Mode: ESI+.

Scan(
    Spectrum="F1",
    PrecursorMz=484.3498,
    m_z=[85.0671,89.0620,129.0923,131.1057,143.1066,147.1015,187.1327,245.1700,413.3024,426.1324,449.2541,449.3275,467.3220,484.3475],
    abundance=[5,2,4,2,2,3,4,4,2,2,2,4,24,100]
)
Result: Precursor loses NH3 to 467.3220. RT 0.6 min.

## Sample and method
Source: Homo sapiens
Study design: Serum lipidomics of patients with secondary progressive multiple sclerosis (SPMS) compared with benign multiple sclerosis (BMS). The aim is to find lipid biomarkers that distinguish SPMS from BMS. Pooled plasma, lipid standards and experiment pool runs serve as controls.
Preparation in this study: Serum lipid extraction.
Sample: material: serum; method: LC-QTOF positive mode; clinical group: benign multiple sclerosis
Study: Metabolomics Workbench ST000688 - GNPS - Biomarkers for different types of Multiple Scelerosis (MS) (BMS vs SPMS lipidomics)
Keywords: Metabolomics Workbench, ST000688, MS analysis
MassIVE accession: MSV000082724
